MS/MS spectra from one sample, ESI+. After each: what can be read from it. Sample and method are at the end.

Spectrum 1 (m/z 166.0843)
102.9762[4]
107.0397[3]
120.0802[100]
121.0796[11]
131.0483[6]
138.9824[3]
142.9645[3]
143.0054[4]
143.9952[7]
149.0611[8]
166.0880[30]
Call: Tentative composition C7H13NNaO2+. A better scan would help confirm this. Retention 0.7 min.

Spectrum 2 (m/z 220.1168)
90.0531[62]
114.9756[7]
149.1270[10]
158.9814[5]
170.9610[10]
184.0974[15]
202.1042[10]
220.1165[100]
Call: The ion is C9H18NO5+. A better scan would help confirm this. Retention 0.8 min.

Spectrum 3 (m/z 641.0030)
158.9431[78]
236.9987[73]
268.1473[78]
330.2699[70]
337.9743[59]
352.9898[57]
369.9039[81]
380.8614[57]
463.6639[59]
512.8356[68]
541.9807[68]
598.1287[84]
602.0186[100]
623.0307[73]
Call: Likely inorganic or metal-containing ion. Retention 0.8 min.

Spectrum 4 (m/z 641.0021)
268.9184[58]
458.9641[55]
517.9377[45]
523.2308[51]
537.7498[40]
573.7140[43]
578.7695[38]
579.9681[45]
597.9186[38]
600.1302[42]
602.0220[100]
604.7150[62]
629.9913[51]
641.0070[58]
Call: Likely inorganic or metal-containing ion. Retention 1.3 min.

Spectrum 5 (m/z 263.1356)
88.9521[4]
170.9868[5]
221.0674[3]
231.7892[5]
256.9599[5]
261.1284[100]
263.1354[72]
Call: Tentative composition C12H20N2NaO3+. This ion alone may not settle the call. Retention 1.8 min.

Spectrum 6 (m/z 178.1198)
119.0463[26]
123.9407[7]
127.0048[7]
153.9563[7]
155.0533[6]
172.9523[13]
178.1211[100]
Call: Tentative composition C9H17NNaO+. This ion alone may not settle the call. Retention 1.9 min.

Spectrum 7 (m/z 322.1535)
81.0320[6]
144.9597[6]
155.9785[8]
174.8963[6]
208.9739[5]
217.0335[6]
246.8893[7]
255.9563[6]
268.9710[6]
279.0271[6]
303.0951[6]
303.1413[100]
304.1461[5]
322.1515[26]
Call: Tentative composition C19H20N3O2+. A better scan would help confirm this. Retention 1.9 min.

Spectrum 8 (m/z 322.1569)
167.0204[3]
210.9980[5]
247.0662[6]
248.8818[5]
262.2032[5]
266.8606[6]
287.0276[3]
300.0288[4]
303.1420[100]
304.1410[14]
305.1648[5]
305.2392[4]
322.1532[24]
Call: Tentative composition C19H20N3O2+. A better scan would help confirm this. Retention 1.9 min.

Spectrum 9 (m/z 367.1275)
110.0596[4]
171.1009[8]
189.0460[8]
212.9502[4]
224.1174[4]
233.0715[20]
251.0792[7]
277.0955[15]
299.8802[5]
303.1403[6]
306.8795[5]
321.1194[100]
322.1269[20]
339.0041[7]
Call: Likely formula C18H17F3N2O3 ([M+H]+, ion C18H18F3N2O3+). A better scan would help confirm this. Retention 2.1 min.
Candidates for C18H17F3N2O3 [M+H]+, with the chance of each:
Ridogrel, O=C(O)CCCCON=C(c1cccnc1)c1cccc(C(F)(F)F)c1, p=25%
other, p=75%
Assigned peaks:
322.1269 = C17H17F3N2O+•
321.1194 = C17H16F3N2O+ (CH2O2 lost)
277.0955 = C15H12F3N2+ (C3H6O3 lost)
251.0792 = C13H10F3N2+ (C5H8O3 lost)
171.1009 = C9H15O3+ (C9H3F3N2 lost)
110.0596 = C6H8NO+

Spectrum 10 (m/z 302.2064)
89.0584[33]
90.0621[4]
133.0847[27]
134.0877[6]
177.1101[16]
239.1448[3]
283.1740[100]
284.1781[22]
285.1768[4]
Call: Likely magnesium adduct ion: MgC16H31O2Na+. Retention 2.1 min.

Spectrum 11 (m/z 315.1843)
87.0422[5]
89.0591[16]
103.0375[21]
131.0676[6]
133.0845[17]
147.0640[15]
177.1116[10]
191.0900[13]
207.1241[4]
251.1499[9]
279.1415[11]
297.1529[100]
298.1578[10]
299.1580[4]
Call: Likely magnesium adduct ion: MgC15H31O3S+. Retention 2.1 min.

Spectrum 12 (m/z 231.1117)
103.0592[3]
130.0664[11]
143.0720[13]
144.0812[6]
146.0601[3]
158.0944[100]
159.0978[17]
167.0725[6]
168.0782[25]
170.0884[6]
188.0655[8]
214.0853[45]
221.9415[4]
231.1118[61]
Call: The ion is C13H15N2O2+. A better scan would help confirm this. Much of the strong signal is not assigned to this ion. Retention 2.2 min.

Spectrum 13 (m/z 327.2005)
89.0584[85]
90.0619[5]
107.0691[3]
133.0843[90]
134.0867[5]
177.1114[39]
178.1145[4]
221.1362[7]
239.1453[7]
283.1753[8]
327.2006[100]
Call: The ion is C14H31O8+. A better scan would help confirm this. Retention 2.3 min.

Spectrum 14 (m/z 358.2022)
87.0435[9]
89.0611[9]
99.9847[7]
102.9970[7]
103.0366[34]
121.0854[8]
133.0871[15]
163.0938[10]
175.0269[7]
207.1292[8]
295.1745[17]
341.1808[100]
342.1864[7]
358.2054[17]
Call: Tentative composition C21H28NO4+. Retention 2.4 min.

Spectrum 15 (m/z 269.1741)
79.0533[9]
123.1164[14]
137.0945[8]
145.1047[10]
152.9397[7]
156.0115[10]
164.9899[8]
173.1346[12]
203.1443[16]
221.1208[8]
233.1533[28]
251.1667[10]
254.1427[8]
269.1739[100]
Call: The ion is C15H25O4+. Retention 2.4 min.

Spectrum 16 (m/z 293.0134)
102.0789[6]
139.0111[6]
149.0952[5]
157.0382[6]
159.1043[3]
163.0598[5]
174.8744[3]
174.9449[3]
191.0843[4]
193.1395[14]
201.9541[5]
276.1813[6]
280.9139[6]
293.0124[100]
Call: Tentative composition C9H10N4NaO2S2+. A better scan would help confirm this. Retention 2.4 min.

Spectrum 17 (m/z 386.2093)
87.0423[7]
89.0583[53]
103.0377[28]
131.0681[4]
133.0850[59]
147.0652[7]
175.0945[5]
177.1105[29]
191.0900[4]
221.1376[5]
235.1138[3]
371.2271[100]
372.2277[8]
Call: Likely magnesium adduct ion: MgC13H34N2O9+. Retention 2.5 min.

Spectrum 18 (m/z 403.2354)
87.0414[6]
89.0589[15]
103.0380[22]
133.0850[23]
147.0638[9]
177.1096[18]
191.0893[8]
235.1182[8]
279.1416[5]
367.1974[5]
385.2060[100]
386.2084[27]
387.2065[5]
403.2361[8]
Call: Likely magnesium adduct ion: MgC14H36N4O6Na+. Retention 2.5 min.

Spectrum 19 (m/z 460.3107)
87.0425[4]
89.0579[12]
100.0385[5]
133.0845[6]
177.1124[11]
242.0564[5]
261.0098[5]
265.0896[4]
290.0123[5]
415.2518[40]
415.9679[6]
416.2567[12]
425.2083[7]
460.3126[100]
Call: Losses from the precursor: C2H7N to 415.2518. Fragments with one fitting formula: 100.0385 C4H6NO2+. Retention 2.6 min.

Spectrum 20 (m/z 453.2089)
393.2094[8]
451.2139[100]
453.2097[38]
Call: The ion is C18H38KO10+. This ion alone may not settle the call. Much of the strong signal is not assigned to this ion. Retention 2.6 min.

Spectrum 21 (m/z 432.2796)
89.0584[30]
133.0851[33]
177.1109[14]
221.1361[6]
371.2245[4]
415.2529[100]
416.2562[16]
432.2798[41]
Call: Tentatively Nonaethylene glycol, OCCOCCOCCOCCOCCOCCOCCOCCOCCO (C18H38O10, [M+NH4]+). This ion alone may not settle the call. Retention 2.6 min.
Assigned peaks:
432.2798 = precursor
415.2529 = C18H39O10+ (NH3 lost)
177.1109 = C8H17O4+
133.0851 = C6H13O3+

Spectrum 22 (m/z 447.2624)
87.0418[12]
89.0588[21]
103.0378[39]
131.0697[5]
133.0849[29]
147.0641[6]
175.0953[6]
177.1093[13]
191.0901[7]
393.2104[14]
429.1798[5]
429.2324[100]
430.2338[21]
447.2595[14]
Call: Fragments with one fitting formula: 103.0378 C4H7O3+, 89.0588 C4H9O2+. Often a marker: 89.0588 (polyethylene glycol unit); isomers are possible. Retention 2.6 min.

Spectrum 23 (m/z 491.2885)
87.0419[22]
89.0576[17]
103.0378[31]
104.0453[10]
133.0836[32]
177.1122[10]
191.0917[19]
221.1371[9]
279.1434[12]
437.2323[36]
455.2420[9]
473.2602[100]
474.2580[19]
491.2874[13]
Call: Tentative composition C28H44O5P+. The call may need more than this one scan. Much of the strong signal is not assigned to this ion. Retention 2.7 min.

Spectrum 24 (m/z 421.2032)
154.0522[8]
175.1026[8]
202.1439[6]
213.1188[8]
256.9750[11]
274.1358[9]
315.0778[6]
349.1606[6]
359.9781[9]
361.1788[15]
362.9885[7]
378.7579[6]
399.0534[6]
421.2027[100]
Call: Tentative composition C17H34NaO10+. This ion alone may not settle the call. Retention 2.8 min.

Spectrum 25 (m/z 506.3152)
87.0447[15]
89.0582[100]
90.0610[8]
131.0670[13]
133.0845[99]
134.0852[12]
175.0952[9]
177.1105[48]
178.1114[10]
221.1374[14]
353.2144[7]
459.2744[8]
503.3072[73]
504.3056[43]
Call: Tentative composition C21H48NO12+. A better scan would help confirm this. Retention 2.8 min.

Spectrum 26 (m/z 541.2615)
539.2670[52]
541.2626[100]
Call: Tentative composition C22H46KO12+. This ion alone may not settle the call. Retention 2.8 min.

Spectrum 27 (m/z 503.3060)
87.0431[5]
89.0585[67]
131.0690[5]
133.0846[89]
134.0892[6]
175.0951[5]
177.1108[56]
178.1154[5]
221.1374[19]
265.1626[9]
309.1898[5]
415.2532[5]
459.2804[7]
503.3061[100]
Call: The ion is C22H47O12+. Retention 2.8 min.

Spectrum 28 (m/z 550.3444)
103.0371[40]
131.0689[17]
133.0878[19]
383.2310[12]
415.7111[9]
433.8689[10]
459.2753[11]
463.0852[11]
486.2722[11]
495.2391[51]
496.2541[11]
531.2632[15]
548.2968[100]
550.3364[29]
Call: Tentative composition C23H52NO13+. A better scan would help confirm this. Much of the strong signal is not assigned to this ion. Retention 2.8 min.

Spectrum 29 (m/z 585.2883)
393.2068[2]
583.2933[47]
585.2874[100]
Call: Tentative composition C24H50KO13+. A better scan would help confirm this. Retention 2.9 min.

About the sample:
Organism or sample type: Homo sapiens
Mass spectrometer: maXis impact HD
Extract: 90% ethanol-water
Method: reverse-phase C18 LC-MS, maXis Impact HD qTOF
Material: stool (fecal swab)
Title: American Gut Phase 1 - Metabolomics
Repository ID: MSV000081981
